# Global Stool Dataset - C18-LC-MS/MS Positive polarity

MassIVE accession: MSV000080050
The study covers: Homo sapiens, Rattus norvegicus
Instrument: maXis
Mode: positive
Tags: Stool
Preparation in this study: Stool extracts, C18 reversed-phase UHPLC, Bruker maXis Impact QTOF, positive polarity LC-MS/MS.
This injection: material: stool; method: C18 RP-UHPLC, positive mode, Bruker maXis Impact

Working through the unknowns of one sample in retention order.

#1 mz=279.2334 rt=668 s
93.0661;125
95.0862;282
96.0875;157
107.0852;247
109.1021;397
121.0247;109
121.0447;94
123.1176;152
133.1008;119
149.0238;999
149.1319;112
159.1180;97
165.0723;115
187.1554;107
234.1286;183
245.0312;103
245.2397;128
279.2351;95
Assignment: Tentative composition C18H31O2+. Some main peaks are unassigned, so the spectrum may be mixed.

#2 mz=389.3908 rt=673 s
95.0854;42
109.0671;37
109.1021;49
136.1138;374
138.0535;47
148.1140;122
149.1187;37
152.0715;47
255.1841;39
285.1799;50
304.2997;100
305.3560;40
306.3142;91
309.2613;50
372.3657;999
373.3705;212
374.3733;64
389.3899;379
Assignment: Tentative formulas, best first: C26H49N2+, score 0.92. If right, neutral C26H48N2, [M+H]+. If C26H49N2+: fragments: 372.3657 C26H46N+, 306.3142 C21H40N+, 304.2997 C21H38N+, 148.1140 C10H14N+, 136.1138 C9H14N+, 109.1021 C8H13+, 95.0854 C7H11+.

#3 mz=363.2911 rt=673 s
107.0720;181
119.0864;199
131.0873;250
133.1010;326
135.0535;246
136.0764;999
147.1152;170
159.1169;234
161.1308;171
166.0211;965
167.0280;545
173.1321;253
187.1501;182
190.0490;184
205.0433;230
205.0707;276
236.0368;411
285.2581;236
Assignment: Composition C23H39O3+; not identified further. A better scan would help confirm this. Some main peaks are unassigned, so the spectrum may be mixed.

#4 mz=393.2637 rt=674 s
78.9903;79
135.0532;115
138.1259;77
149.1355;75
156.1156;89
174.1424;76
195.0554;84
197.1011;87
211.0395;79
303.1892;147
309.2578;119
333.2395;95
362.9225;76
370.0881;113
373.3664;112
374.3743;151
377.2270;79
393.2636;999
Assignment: Tentative composition C23H37O5+. A better scan would help confirm this.

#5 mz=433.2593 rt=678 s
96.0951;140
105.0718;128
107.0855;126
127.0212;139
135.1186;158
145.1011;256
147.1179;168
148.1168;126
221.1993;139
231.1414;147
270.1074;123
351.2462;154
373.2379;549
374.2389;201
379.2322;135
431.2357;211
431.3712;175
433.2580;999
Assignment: Tentative composition C25H37O6+. A better scan would help confirm this. Some main peaks are unassigned, so the spectrum may be mixed.

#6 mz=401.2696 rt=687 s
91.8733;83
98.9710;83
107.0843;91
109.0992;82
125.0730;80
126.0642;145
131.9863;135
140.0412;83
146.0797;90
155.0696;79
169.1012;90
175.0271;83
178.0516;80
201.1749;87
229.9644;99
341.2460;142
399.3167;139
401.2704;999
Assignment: Tentative composition C25H37O4+. A better scan would help confirm this.

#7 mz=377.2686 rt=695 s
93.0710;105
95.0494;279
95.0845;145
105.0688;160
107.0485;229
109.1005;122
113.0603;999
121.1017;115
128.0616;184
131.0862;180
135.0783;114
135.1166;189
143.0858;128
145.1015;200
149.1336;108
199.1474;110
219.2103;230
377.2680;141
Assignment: Low-mass fragments fit 149.1336 C11H17+, 131.0862 C10H11+, 121.1017 C9H13+, 93.0710 C7H9+. Tentative formulas, best first: C23H37O4+, score 0.29.

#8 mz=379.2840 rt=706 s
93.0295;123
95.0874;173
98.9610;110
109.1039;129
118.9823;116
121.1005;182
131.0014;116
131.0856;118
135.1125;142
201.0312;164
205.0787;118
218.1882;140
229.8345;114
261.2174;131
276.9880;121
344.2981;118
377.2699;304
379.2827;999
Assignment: Composition C21H40NaO4+; not identified further. Another ion of the same compound would help confirm this.
